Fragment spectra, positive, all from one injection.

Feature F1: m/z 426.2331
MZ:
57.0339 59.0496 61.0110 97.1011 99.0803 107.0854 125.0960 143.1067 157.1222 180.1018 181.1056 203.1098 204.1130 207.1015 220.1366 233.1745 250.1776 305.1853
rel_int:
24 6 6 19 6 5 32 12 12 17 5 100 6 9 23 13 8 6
C18H36NO10+; most likely C18H32O10 as [M+NH4]+. No structure assigned. Class: Fatty Acyls. A better scan would help confirm this. RT 195 s.
Assigned peaks: 233.1745 C12H25O4+ loss of C6H11NO6; 207.1015 C12H15O3+; 180.1018 C10H14NO2+; 157.1222 C9H17O2+; 143.1067 C8H15O2+; 125.0960 C8H13O+; 107.0854 C8H11+; 99.0803 C6H11O+; 97.1011 C7H13+; 59.0496 C3H7O+; 57.0339 C3H5O+

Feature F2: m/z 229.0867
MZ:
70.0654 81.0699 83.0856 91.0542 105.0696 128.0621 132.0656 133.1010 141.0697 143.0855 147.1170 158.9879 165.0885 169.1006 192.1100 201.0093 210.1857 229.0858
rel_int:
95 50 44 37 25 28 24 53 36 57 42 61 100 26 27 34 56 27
Neutral losses: C3H2O3 to 143.0855. Low-mass fragments fit 169.1006 C13H13+, 143.0855 C11H11+, 141.0697 C11H9+, 105.0696 C8H9+, 91.0542 C7H7+, 81.0699 C6H9+, 70.0654 C4H8N+. RT 195 s.

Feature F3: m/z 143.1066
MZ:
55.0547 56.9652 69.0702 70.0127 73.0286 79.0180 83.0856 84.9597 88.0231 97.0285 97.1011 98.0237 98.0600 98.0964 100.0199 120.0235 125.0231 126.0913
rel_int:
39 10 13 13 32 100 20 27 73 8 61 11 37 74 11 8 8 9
C8H15O2+; most likely C8H14O2 as [M+H]+. No structure assigned. Some main peaks are unassigned, so the spectrum may be mixed. RT 195 s.

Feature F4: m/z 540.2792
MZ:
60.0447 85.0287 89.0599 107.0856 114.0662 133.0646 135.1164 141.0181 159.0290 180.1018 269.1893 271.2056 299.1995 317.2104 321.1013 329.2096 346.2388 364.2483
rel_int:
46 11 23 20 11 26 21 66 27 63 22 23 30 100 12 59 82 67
Best ion formula, uncertain: C27H42NO10+. RT 196 s.
Assigned peaks: 364.2483 C21H34NO4+ loss of C6H8O6; 346.2388 C21H32NO3+ loss of C6H10O7; 329.2096 C21H29O3+; 317.2104 C20H29O3+; 299.1995 C20H27O2+; 271.2056 C19H27O+; 269.1893 C19H25O+; 180.1018 C10H14NO2+; 159.0290 C6H7O5+; 141.0181 C6H5O4+; 135.1164 C10H15+; 133.0646 C9H9O+; 107.0856 C8H11+; 89.0599 C4H9O2+; 85.0287 C4H5O2+; 60.0447 C2H6NO+

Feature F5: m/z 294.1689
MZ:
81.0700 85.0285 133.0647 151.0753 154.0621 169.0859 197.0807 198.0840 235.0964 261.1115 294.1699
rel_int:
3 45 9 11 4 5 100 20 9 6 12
Best ion formula, uncertain: C16H24NO4+. RT 196 s.
Assigned peaks: 294.1699 C16H24NO4+ precursor; 235.0964 C13H15O4+ loss of C3H9N; 197.0807 C10H13O4+ loss of C6H11N; 169.0859 C9H13O3+ loss of C7H11NO; 151.0753 C9H11O2+ loss of C7H13NO2; 133.0647 C9H9O+ loss of C7H15NO3; 85.0285 C4H5O2+

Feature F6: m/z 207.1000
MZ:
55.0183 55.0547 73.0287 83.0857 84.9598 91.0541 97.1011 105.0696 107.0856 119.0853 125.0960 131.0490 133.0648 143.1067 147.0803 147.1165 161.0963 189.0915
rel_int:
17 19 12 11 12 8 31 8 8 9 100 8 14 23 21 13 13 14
C12H15O3+; most likely C12H14O3 as [M+H]+. No structure assigned. RT 197 s.
Assigned peaks: 189.0915 C12H13O2+ loss of H2O; 161.0963 C11H13O+ loss of CH2O2; 147.0803 C10H11O+ loss of C2H4O2; 133.0648 C9H9O+ loss of C3H6O2; 131.0490 C9H7O+ loss of C3H8O2; 125.0960 C8H13O+ loss of C4H2O2; 119.0853 C9H11+ loss of C3H4O3; 107.0856 C8H11+ loss of C4H4O3; 105.0696 C8H9+ loss of C4H6O3; 91.0541 C7H7+ loss of C5H8O3; 83.0857 C6H11+ loss of C6H4O3; 73.0287 C3H5O2+ loss of C9H10O; 55.0547 C4H7+ loss of C8H8O3; 55.0183 C3H3O+ loss of C9H12O2

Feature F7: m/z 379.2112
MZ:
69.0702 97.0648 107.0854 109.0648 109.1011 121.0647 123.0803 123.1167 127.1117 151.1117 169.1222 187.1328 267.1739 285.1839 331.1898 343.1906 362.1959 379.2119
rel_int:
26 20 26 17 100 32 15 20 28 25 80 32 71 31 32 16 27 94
[M+H]+ of C21H30O6; probably 18-hydroxycortisol, CC12CCC(=O)C=C1CCC1C2C(O)CC2(CO)C1CCC2(O)C(=O)CO or a near isomer. Class: Steroids and steroid derivatives. RT 198 s.
Possible structures for C21H30O6 [M+H]+ (probability): 6% 18-hydroxycortisol, CC12CCC(=O)C=C1CCC1C2C(O)CC2(CO)C1CCC2(O)C(=O)CO; 4% CC12CCC(=O)C=C1CCC1C2C(O)CC23COC(O)(CO)C2(O)CCC13; 90% something else
Assigned peaks: 379.2119 C21H31O6+ precursor; 343.1906 C21H27O4+ loss of 2 H2O; 331.1898 C20H27O4+ loss of CH4O2; 285.1839 C19H25O2+ loss of C2H6O4; 267.1739 C19H23O+ loss of C2H8O5; 187.1328 C10H19O3+ loss of C11H12O3; 169.1222 C10H17O2+; 151.1117 C10H15O+; 127.1117 C8H15O+; 123.1167 C9H15+; 123.0803 C8H11O+; 121.0647 C8H9O+; 109.1011 C8H13+; 109.0648 C7H9O+; 107.0854 C8H11+; 97.0648 C6H9O+; 69.0702 C5H9+

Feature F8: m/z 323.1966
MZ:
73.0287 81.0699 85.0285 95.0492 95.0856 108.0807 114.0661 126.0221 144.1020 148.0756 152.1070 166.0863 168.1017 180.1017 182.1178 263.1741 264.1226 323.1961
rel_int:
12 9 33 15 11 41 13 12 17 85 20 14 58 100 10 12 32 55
C17H27N2O4+; most likely C17H26N2O4 as [M+H]+. No structure assigned. RT 198 s.
Assigned peaks: 323.1961 C17H27N2O4+ precursor; 264.1226 C14H18NO4+ loss of C3H9N; 263.1741 C15H23N2O2+ loss of C2H4O2; 182.1178 C10H16NO2+ loss of C7H11NO2; 180.1017 C10H14NO2+ loss of C7H13NO2; 168.1017 C9H14NO2+ loss of C8H13NO2; 166.0863 C9H12NO2+ loss of C8H15NO2; 152.1070 C9H14NO+ loss of C8H13NO3; 148.0756 C9H10NO+ loss of C8H17NO3; 144.1020 C7H14NO2+ loss of C10H13NO2; 108.0807 C7H10N+; 95.0856 C7H11+; 95.0492 C6H7O+; 85.0285 C4H5O2+; 81.0699 C6H9+; 73.0287 C3H5O2+

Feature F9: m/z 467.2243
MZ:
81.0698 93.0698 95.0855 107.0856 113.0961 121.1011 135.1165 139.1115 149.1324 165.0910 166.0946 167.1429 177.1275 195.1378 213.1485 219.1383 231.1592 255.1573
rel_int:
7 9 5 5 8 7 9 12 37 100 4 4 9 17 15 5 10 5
Best ion formula, uncertain: C19H35N2O11+. RT 199 s.
Assigned peaks: 231.1592 C12H23O4+; 219.1383 C14H19O2+; 213.1485 C12H21O3+; 195.1378 C12H19O2+; 177.1275 C12H17O+; 167.1429 C11H19O+; 165.0910 C10H13O2+; 149.1324 C11H17+; 139.1115 C9H15O+; 135.1165 C10H15+; 121.1011 C9H13+; 113.0961 C7H13O+; 107.0856 C8H11+; 95.0855 C7H11+; 93.0698 C7H9+; 81.0698 C6H9+

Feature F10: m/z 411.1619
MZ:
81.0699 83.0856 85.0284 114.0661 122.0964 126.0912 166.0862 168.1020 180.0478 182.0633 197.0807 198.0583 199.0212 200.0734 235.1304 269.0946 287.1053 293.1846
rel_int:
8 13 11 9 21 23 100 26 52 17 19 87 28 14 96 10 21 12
The ion is C18H28NaO9+. A better scan would help confirm this. Some main peaks are unassigned, so the spectrum may be mixed. RT 200 s.

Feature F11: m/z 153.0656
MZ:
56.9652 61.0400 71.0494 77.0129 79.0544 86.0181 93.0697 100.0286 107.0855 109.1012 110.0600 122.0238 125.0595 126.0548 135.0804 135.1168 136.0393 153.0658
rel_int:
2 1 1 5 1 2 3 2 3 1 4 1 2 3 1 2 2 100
Likely N1-Methyl-2-pyridone-5-carboxamide, Cn1cc(C(N)=O)ccc1=O (C7H8N2O2, [M+H]+). RT 201 s.
Possible structures for C7H8N2O2 [M+H]+ (probability): 82% N1-Methyl-2-pyridone-5-carboxamide, Cn1cc(C(N)=O)ccc1=O; 18% something else
Assigned peaks: 153.0658 C7H9N2O2+ precursor; 136.0393 C7H6NO2+ loss of NH3; 126.0548 C6H8NO2+ loss of HCN; 122.0238 C6H4NO2+ loss of CH5N; 110.0600 C6H8NO+ loss of HNCO; 79.0544 C6H7+ loss of CH2N2O2; 77.0129 C4HN2+ loss of C3H8O2; 71.0494 C4H7O+ loss of C3H2N2O

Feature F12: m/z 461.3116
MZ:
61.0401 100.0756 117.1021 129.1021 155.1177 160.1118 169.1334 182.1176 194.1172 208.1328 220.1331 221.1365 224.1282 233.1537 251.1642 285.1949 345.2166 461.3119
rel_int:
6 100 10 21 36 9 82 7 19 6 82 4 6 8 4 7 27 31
Low-mass fragments fit 160.1118 C11H14N+, 155.1177 C8H15N2O+, 129.1021 C6H13N2O+, 117.1021 C5H13N2O+, 100.0756 C5H10NO+. Ranked ion formulas (unconfirmed): C25H41N4O4+ 0.23. RT 201 s.

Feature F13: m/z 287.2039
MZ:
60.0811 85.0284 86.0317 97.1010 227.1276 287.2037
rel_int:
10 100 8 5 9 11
Best ion formula, uncertain: C15H28NO4+. Class: Fatty Acyls. The selected precursor is its M+1 isotope peak. RT 202 s.

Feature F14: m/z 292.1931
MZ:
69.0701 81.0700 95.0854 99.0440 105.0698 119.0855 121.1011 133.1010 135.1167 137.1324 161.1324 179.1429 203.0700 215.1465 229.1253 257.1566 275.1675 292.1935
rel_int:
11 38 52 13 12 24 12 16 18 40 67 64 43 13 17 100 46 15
C14H30NO3S+; most likely C14H26O3S as [M+NH4]+. No structure assigned. A better scan would help confirm this. RT 203 s.
Assigned peaks: 292.1935 C14H30NO3S+ precursor; 275.1675 C14H27O3S+ loss of NH3; 257.1566 C14H25O2S+ loss of H2O + NH3; 229.1253 C12H21O2S+ loss of C2H9NO; 215.1465 C12H23OS+ loss of C2H7NO2; 179.1429 C12H19O+ loss of C2H11NO2S; 161.1324 C12H17+ loss of C2H13NO3S; 137.1324 C10H17+ loss of C4H13NO3S; 135.1167 C10H15+ loss of C4H15NO3S; 133.1010 C10H13+ loss of C4H17NO3S; 121.1011 C9H13+ loss of C5H17NO3S; 119.0855 C9H11+ loss of C5H19NO3S; 105.0698 C8H9+ loss of C6H21NO3S; 99.0440 C5H7O2+ loss of C9H23NOS; 95.0854 C7H11+ loss of C7H19NO3S; 81.0700 C6H9+; 69.0701 C5H9+

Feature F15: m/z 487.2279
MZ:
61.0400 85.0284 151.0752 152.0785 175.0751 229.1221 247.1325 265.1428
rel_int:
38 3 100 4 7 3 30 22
Best ion formula, uncertain: C22H35N2O10+. This ion alone may not settle the call. RT 203 s.
Assigned peaks: 265.1428 C15H21O4+; 247.1325 C15H19O3+; 175.0751 C11H11O2+; 151.0752 C9H11O2+

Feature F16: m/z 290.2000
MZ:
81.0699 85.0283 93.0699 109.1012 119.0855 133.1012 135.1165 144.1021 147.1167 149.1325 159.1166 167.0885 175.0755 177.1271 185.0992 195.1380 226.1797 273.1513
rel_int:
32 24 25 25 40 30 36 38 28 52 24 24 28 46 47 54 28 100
Low-mass fragments fit 109.1012 C8H13+, 85.0283 C4H5O2+, 81.0699 C6H9+. RT 204 s.

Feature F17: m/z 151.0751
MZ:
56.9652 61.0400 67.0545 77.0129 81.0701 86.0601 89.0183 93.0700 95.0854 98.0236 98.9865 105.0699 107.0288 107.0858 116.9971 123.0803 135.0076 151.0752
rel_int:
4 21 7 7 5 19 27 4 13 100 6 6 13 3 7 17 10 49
The ion is C9H11O2+. Some main peaks are unassigned, so the spectrum may be mixed. RT 204 s.

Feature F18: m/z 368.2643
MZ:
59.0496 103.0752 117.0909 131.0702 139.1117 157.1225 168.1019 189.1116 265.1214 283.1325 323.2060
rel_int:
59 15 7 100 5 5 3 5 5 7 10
Low-mass fragments fit 157.1225 C9H17O2+, 139.1117 C9H15O+, 131.0702 C6H11O3+, 103.0752 C5H11O2+, 59.0496 C3H7O+. Ranked ion formulas (unconfirmed): C17H38NO7+ 0.31. RT 205 s.

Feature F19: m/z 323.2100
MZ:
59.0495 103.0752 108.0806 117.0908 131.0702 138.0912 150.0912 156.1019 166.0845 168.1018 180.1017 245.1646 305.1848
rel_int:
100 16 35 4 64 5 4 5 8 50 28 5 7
Low-mass fragments fit 131.0702 C6H11O3+, 108.0806 C7H10N+, 103.0752 C5H11O2+, 59.0495 C3H7O+. RT 205 s.

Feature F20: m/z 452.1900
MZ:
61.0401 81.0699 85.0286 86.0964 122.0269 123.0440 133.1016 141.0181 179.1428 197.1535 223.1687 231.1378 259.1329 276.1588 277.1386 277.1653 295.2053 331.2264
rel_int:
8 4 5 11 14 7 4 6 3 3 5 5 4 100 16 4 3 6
C22H30NO9+; most likely C22H29NO9 as [M+H]+. No structure assigned. RT 206 s.
Assigned peaks: 277.1653 C13H25O6+ loss of C9H5NO3; 276.1588 C16H22NO3+ loss of C6H8O6; 231.1378 C15H19O2+; 223.1687 C14H23O2+; 141.0181 C6H5O4+; 123.0440 C7H7O2+; 86.0964 C5H12N+; 85.0286 C4H5O2+; 81.0699 C6H9+

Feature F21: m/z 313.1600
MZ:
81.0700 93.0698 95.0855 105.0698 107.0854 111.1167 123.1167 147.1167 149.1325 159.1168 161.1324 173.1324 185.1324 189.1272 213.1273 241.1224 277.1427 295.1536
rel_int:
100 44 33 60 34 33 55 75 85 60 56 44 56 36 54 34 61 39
Low-mass fragments fit 159.1168 C12H15+, 149.1325 C11H17+, 147.1167 C11H15+, 123.1167 C9H15+, 111.1167 C8H15+, 107.0854 C8H11+, 105.0698 C8H9+, 95.0855 C7H11+, 93.0698 C7H9+, 81.0700 C6H9+. RT 206 s.

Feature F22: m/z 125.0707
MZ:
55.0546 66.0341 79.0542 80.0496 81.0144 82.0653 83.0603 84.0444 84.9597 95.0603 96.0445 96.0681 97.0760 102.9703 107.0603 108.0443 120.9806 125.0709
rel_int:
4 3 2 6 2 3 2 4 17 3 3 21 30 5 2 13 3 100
C6H9N2O+; most likely C6H8N2O as [M+H]+. No structure assigned. RT 206 s.
Assigned peaks: 125.0709 C6H9N2O+ precursor; 108.0443 C6H6NO+ loss of NH3; 107.0603 C6H7N2+ loss of H2O; 97.0760 C5H9N2+ loss of CO; 96.0445 C5H6NO+ loss of CH3N; 95.0603 C5H7N2+ loss of CH2O; 84.0444 C4H6NO+ loss of C2H3N; 83.0603 C4H7N2+ loss of C2H2O; 82.0653 C5H8N+ loss of HNCO; 80.0496 C5H6N+ loss of CH3NO; 66.0341 C4H4N+ loss of C2H5NO; 55.0546 C4H7+ loss of C2H2N2O

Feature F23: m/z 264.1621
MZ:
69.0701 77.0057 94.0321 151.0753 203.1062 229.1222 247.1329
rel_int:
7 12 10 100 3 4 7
Low-mass fragments fit 69.0701 C5H9+. Ranked ion formulas (unconfirmed): C12H26NO3S+ 0.33. RT 207 s.

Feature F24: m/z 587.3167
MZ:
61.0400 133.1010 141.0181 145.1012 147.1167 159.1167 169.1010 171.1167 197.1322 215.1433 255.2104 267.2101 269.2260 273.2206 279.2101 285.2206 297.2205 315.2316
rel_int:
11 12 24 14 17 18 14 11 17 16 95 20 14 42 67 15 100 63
Low-mass fragments fit 171.1167 C13H15+, 169.1010 C13H13+, 159.1167 C12H15+, 147.1167 C11H15+, 145.1012 C11H13+, 133.1010 C10H13+. Ranked ion formulas (unconfirmed): C28H47N2O11+ 0.27. RT 207 s.

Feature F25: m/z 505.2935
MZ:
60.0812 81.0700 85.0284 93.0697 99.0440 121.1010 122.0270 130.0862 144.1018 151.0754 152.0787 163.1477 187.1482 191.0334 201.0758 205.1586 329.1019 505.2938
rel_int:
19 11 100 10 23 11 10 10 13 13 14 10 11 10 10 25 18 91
Low-mass fragments fit 163.1477 C12H19+, 144.1018 C7H14NO2+, 130.0862 C6H12NO2+, 121.1010 C9H13+, 99.0440 C5H7O2+, 93.0697 C7H9+, 85.0284 C4H5O2+, 81.0700 C6H9+, 60.0812 C3H10N+. Ranked ion formulas (unconfirmed): C24H45N2O7S+ 0.16. RT 207 s.

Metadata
Species: Homo sapiens
Acquired on: Q Exactive
Preparation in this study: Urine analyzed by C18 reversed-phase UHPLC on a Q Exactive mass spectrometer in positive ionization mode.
Method: C18 RP-UHPLC positive mode, Q Exactive
Clinical group: healthy
Material: urine
Dataset: SEED Grants - - Urine
Keywords: GNPS, Urine, SEED Grants, Metabolomics
